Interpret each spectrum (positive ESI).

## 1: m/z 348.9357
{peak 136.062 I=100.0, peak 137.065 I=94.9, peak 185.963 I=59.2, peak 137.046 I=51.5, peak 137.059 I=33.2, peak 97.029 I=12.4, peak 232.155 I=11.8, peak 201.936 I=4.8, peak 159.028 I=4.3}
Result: By mass alone: 137.046 C5H5N4O+, 136.062 C5H6N5+, 97.029 C5H5O2+. Commonly read as 136.062 (protonated adenine), though other structures fit. RT 1.0 min.

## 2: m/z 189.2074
{peak 189.207 I=100.0 [precursor], peak 115.123 I=80.7 [C6H15N2+ loss of C3H10N2], peak 98.097 I=22.5 [C6H12N+ loss of C3H13N3], peak 172.181 I=6.2 [C9H22N3+ loss of NH3], peak 130.086 I=3.5}
Result: Tentatively NCCCNCCCNCCCN or a related isomer (C9H24N4, [M+H]+). Class: Organonitrogen compounds. (p = 0.51). RT 1.0 min.
Candidates for C9H24N4 [M+H]+, with the chance of each: 0.46 NCCCNCCCNCCCN | 0.54 not listed

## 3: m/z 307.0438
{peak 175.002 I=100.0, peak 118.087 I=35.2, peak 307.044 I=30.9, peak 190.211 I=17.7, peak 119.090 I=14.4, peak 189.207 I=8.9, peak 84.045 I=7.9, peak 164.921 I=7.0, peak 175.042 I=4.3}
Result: Precursor loses C5H8O4 to 175.002. By mass alone: 84.045 C4H6NO+. RT 1.0 min.

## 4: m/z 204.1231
{peak 130.142 I=100.0, peak 85.029 I=85.3 [C4H5O2+], peak 204.123 I=56.2 [precursor], peak 129.139 I=54.5, peak 113.116 I=45.8, peak 138.055 I=32.6 [C7H8NO2+ loss of C2H10O2], peak 112.112 I=27.5 [C7H14N+ loss of C2H4O4], peak 126.055 I=24.7 [C6H8NO2+ loss of C3H10O2], peak 60.082 I=21.6 [C3H10N+], peak 145.050 I=20.8 [C6H9O4+ loss of C3H9N], peak 144.065 I=15.7 [C6H10NO3+ loss of C3H8O], peak 84.045 I=7.9 [C4H6NO+], peak 168.066 I=7.7}
Result: The ion is C9H18NO4+. (p = 0.98). RT 1.1 min.

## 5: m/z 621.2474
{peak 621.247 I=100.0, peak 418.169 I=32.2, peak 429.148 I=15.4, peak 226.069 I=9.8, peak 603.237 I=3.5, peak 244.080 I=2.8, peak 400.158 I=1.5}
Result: Ranked ion formulas (unconfirmed): C30H41N2O10S+ (71% of fragment height). The first would be C30H40N2O10S as [M+H]+. If C30H41N2O10S+: fragments: 603.237 C30H39N2O9S+, 429.148 C22H25N2O5S+, 418.169 C22H28NO5S+, 400.158 C22H26NO4S+, 244.080 C14H14NOS+, 226.069 C14H12NS+. Precursor loses C8H13NO5 to 418.169. RT 1.1 min.

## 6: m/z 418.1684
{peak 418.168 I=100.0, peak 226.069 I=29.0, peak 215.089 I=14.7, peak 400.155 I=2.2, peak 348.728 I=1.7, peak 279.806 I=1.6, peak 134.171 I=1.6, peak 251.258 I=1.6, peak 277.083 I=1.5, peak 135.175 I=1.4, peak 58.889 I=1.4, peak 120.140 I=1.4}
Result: Ranked ion formulas (unconfirmed): C22H28NO5S+ (45% of fragment height); C16H29NNaO10+ (45% of fragment height). Precursor loses C8H13NO5 to 215.089. RT 1.2 min.

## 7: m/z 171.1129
{peak 171.113 I=100.0 [precursor], peak 89.072 I=26.7 [C3H9N2O+ loss of C5H6O], peak 72.045 I=12.1 [C3H6NO+ loss of C5H9NO], peak 85.077 I=7.5 [C4H9N2+ loss of C4H6O2], peak 83.086 I=3.3 [C6H11+ loss of C2H4N2O2], peak 87.045 I=1.8 [C4H7O2+ loss of C4H8N2], peak 69.071 I=1.2 [C5H9+]}
Result: Ion C8H15N2O2+, likely [M+H]+ of C8H14N2O2; structure open. (p = 0.76). RT 1.2 min.

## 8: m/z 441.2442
{peak 204.087 I=100.0 [C8H14NO5+], peak 99.045 I=72.2 [C5H7O2+], peak 143.070 I=43.6 [C7H11O3+], peak 75.045 I=41.5 [C3H7O2+], peak 186.076 I=32.8 [C8H12NO4+], peak 168.066 I=24.4 [C8H10NO3+], peak 126.055 I=21.1 [C6H8NO2+], peak 157.086 I=20.9 [C8H13O3+], peak 66.926 I=20.8, peak 138.055 I=20.4 [C7H8NO2+], peak 59.050 I=17.0 [C3H7O+], peak 66.928 I=15.4, peak 85.029 I=15.0 [C4H5O2+], peak 111.044 I=14.8 [C6H7O2+], peak 131.071 I=7.0 [C6H11O3+], peak 71.050 I=6.3 [C4H7O+], peak 175.097 I=6.1 [C8H15O4+], peak 222.097 I=4.5 [C8H16NO6+], peak 208.976 I=4.5}
Result: Ion C18H37N2O10+, likely [M+NH4]+ of C18H33NO10; structure open. Class: Organooxygen compounds. (p = 0.84). RT 1.3 min.

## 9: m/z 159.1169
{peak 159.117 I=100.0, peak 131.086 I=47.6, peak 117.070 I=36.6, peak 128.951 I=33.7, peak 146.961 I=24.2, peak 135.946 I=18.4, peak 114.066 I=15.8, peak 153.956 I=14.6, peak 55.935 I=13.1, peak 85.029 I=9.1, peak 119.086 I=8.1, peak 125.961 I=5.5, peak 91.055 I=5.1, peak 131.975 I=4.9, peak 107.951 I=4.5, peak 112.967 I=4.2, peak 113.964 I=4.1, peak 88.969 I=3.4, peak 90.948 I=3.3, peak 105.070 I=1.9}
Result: The ion is C12H15+. May be an in-source fragment. RT 1.3 min.

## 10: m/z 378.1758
{peak 99.045 I=100.0 [C5H7O2+], peak 75.045 I=62.9 [C3H7O2+], peak 138.055 I=38.1 [C7H8NO2+], peak 143.070 I=35.5 [C7H11O3+], peak 111.044 I=34.4 [C6H7O2+], peak 85.029 I=28.9 [C4H5O2+], peak 59.050 I=21.2 [C3H7O+], peak 71.050 I=19.1 [C4H7O+], peak 168.066 I=16.3 [C8H10NO3+], peak 126.055 I=12.8 [C6H8NO2+], peak 125.060 I=12.7 [C7H9O2+], peak 186.076 I=11.4 [C8H12NO4+], peak 87.045 I=10.2 [C4H7O2+], peak 103.076 I=10.1 [C5H11O2+], peak 157.086 I=9.6 [C8H13O3+], peak 73.065 I=9.5 [C4H9O+], peak 115.076 I=8.4 [C6H11O2+]}
Result: Ion formula probably C16H28NO9+. (p = 0.80). RT 1.3 min.

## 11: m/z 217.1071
{peak 155.070 I=100.0, peak 173.081 I=91.9 [C7H10N4Na+ loss of C2H4O], peak 217.107 I=68.1 [precursor], peak 71.086 I=62.8 [C5H11+], peak 111.044 I=50.0, peak 57.071 I=49.9 [C4H9+], peak 129.055 I=17.4 [C7H8NNa+•], peak 89.060 I=14.9, peak 105.037 I=14.8, peak 101.060 I=13.3, peak 89.042 I=10.2, peak 199.096 I=9.4 [C9H12N4Na+ loss of H2O], peak 83.050 I=7.6 [C5H7O+], peak 85.065 I=6.1 [C5H9O+], peak 199.192 I=5.9}
Result: Ion formula probably C9H14N4NaO+. Class: Carboxylic acids and derivatives. (p = 0.82). RT 1.3 min.

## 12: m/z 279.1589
{peak 149.023 I=100.0 [C8H5O3+], peak 261.137 I=40.9, peak 259.122 I=7.9, peak 57.071 I=7.0 [C4H9+], peak 150.058 I=5.8, peak 104.053 I=5.6, peak 223.075 I=5.0, peak 243.126 I=4.5}
Result: Ion C16H23O4+, likely [M+H]+ of C16H22O4; structure open. Class: Benzene and substituted derivatives. (p = 0.76). RT 1.4 min.
Candidates for C16H22O4 [M+H]+, with the chance of each: 0.25 Octyl hydrogen phthalate, CCCCCCCCOC(=O)c1ccccc1C(=O)O | 0.12 Dibutyl phthalate, CCCCOC(=O)c1ccccc1C(=O)OCCCC | 0.09 Diisobutyl phthalate, CC(C)COC(=O)c1ccccc1C(=O)OCC(C)C | 0.06 2-(5-methylheptoxycarbonyl)benzoic acid, CCC(C)CCCCOC(=O)c1ccccc1C(=O)O | 0.06 MEHP, CCCCC(CC)COC(=O)c1ccccc1C(=O)O | 0.42 not listed

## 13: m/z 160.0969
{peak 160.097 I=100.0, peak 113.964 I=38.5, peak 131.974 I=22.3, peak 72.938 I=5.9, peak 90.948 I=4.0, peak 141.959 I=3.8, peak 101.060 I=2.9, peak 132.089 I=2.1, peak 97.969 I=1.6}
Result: Ion formula probably C7H14NO3+. The call may need more than this one scan. RT 1.5 min.

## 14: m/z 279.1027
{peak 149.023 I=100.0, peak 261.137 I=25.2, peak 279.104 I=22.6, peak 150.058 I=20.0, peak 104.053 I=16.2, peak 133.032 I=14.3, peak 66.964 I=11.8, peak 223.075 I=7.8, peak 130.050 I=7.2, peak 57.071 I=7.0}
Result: By mass alone: 130.050 C5H8NO3+, 57.071 C4H9+. RT 1.5 min.

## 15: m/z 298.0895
{peak 298.089 I=100.0 [precursor], peak 226.068 I=51.4 [C8H13NNaO5+ loss of C3H4O2], peak 198.025 I=21.2, peak 208.058 I=19.8 [C8H11NNaO4+ loss of C3H6O3], peak 136.062 I=17.9 [C4H10NO4+], peak 157.994 I=8.7, peak 202.065 I=7.7, peak 83.011 I=5.9 [C2H4NaO2+], peak 166.073 I=5.6, peak 218.157 I=5.0, peak 152.992 I=4.5, peak 127.032 I=4.3, peak 113.021 I=4.1 [C3H6NaO3+], peak 200.049 I=2.4, peak 148.037 I=2.2 [C6H7NNaO2+]}
Result: Ion formula probably C11H17NNaO7+. (p = 0.67). RT 1.5 min.
Candidates for C11H17NO7 [M+Na]+, with the chance of each: 0.34 CC(O)=NC1C2OCC(O2)C(O)C1OC(C)C(=O)O | 0.04 CC(=O)NC1C2COC(O2)C(O)C1OC(C)C(=O)O | 0.62 not listed

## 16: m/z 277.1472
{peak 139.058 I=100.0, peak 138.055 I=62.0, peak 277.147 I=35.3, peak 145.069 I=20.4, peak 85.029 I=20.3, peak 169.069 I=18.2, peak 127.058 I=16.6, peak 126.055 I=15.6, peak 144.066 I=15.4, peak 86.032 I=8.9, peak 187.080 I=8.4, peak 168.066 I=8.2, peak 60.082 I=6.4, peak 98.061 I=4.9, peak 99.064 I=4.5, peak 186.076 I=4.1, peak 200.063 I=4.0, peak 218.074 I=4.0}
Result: Ion formula probably C12H22NO6+. What was isolated is the M+1 isotope of that ion. RT 1.5 min.

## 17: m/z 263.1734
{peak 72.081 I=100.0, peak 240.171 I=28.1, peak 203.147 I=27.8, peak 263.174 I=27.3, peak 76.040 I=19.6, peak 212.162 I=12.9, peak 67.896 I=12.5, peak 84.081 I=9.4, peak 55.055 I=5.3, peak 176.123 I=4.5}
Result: By mass alone: 84.081 C5H10N+, 76.040 C2H6NO2+, 72.081 C4H10N+, 55.055 C4H7+. RT 1.5 min.

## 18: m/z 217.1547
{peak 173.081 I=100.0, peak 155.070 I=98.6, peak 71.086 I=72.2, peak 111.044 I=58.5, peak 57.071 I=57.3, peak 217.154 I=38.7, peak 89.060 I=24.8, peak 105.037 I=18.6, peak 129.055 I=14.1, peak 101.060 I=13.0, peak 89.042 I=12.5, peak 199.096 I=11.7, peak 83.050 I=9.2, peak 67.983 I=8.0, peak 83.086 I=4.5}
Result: The ion is C10H21N2O3+. A better scan would help confirm this. RT 1.6 min.

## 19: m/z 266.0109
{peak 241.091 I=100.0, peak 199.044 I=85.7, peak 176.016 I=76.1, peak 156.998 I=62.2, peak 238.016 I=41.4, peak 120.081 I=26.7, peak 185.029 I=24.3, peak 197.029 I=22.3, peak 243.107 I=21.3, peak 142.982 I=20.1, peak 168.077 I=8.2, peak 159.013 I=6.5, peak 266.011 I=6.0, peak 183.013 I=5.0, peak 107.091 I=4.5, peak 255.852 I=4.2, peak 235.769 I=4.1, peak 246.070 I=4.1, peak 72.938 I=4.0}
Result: Precursor loses CO to 238.016. RT 1.6 min.

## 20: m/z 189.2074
{peak 189.207 I=100.0 [precursor], peak 115.123 I=77.4 [C6H15N2+ loss of C3H10N2], peak 98.097 I=20.1 [C6H12N+ loss of C3H13N3], peak 130.086 I=6.4, peak 172.181 I=6.3 [C9H22N3+ loss of NH3], peak 72.081 I=4.8 [C4H10N+], peak 147.064 I=4.8}
Result: Tentatively NCCCNCCCNCCCN or a related isomer (C9H24N4, [M+H]+). Class: Organonitrogen compounds. (p = 0.51). RT 1.6 min.
Candidates for C9H24N4 [M+H]+, with the chance of each: 0.46 NCCCNCCCNCCCN | 0.54 not listed

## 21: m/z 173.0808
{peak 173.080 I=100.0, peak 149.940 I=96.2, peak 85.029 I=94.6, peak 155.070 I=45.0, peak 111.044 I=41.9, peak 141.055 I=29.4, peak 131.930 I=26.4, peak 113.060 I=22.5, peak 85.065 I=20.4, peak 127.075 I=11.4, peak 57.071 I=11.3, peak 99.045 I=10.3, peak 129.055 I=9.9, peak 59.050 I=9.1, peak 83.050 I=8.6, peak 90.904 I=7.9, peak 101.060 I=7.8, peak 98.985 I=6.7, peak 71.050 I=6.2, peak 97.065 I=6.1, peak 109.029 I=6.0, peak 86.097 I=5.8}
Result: Precursor loses H2O to 155.070, CH4O to 141.055, CH2O2 to 127.075, C2H4O2 to 113.060. By mass alone: 155.070 C8H11O3+, 129.055 C6H9O3+, 127.075 C7H11O2+, 113.060 C6H9O2+, 111.044 C6H7O2+, 101.060 C5H9O2+, 99.045 C5H7O2+, 97.065 C6H9O+, 85.065 C5H9O+, 85.029 C4H5O2+, 83.050 C5H7O+, 59.050 C3H7O+, 57.071 C4H9+. RT 1.6 min.

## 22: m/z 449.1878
{peak 86.097 I=100.0 [C5H12N+], peak 247.129 I=15.0 [C10H19N2O5+], peak 203.066 I=12.2 [C7H11N2O5+], peak 175.071 I=5.4 [C6H11N2O4+], peak 157.061 I=4.5 [C6H9N2O3+]}
Result: Ion formula probably C17H29N4O10+. (p = 0.53). RT 1.7 min.

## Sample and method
Species named by the depositors: Bathymodiolus antarcticus|1684310
Acquired on: Q Exactive
Study design: Spatial metabolomics of deep-sea mussel gill tissue hosting intracellular symbiotic bacteria. The UPLC-MS/MS assay profiles gill filament extracts from several Bathymodiolus and related mussel species, alongside blanks.
Preparation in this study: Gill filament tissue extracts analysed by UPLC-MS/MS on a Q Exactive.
Material: gill filament
Data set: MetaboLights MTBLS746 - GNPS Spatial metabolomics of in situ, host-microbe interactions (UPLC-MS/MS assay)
